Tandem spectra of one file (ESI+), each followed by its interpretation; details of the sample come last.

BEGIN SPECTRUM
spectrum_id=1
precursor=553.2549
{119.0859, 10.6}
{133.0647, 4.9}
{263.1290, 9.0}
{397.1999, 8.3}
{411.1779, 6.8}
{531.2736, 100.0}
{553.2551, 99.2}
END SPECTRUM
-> Tentative composition C33H38NaO6+. This ion alone may not settle the call. Retention 2.6 min.

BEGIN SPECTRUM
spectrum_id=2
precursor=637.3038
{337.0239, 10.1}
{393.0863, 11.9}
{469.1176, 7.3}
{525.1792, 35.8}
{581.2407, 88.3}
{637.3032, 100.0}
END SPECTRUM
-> Tentative composition C33H51O8P2+. This ion alone may not settle the call. Retention 2.7 min.

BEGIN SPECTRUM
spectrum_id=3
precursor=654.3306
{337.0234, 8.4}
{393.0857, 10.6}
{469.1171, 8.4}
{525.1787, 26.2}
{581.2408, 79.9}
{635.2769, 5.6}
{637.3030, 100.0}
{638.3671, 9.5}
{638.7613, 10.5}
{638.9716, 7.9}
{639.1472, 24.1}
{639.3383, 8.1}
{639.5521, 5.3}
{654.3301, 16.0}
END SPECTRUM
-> Tentative composition C33H54NO8P2+. This spectrum alone may not be enough to confirm it. Retention 2.7 min.

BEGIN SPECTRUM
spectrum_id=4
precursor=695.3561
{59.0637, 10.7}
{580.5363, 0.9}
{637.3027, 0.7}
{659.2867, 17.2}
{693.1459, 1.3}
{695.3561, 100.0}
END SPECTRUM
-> Tentative composition C35H57N2O8P2+. This ion alone may not settle the call. Retention 2.7 min.

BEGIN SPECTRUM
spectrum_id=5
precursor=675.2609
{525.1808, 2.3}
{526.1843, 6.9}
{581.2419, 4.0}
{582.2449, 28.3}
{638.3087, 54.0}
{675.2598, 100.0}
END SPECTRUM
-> Tentative composition C33H50KO8P2+. This ion alone may not settle the call. Retention 2.7 min.

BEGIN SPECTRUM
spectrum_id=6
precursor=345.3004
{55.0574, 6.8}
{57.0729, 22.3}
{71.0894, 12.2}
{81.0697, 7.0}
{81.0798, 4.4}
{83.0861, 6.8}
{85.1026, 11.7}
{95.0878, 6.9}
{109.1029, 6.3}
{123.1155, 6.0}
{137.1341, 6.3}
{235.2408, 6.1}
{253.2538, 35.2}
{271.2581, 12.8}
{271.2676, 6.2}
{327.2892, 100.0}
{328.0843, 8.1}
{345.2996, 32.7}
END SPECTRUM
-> A weak lead: MG 17:0, C20H40O4, [M+H]+. This scan alone may not settle the call. Retention 3.1 min.
Fragment ions: 81.0697 C6H9+; 83.0861 C6H11+; 253.2538 C17H33O+ (loss of C3H8O3); 327.2892 C20H39O3+ (loss of H2O); 345.2996 C20H41O4+ precursor

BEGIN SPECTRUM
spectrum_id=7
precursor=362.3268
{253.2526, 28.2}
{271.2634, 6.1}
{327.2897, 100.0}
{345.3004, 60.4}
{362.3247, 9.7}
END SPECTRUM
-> Probably MG 17:0, C20H40O4, as [M+NH4]+. Retention 3.1 min.
Fragment ions: 253.2526 C17H33O+; 271.2634 C17H35O2+ (loss of C3H9NO2); 327.2897 C20H39O3+ (loss of H2O + NH3); 345.3004 C20H41O4+ (loss of NH3); 362.3247 C20H44NO4+ precursor

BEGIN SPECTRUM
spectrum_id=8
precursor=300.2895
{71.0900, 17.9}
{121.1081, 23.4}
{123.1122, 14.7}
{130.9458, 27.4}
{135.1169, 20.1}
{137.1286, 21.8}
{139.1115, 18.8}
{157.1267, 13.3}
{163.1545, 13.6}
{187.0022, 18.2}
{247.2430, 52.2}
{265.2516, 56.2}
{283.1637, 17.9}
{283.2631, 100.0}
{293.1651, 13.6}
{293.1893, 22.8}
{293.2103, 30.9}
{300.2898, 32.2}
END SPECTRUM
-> The ion is C18H38NO2+. Retention 3.3 min.

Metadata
Organism: Mus musculus
Sample: method: QTOF positive mode; sex: male; material: retinal tissue; time: 1 year old
Dataset: Metabolomics Workbench ST000681 - GNPS - Retinal tissue knockout to study efflux of cholesterol (AGCA1/G1 double KO - TY and LysM cre)
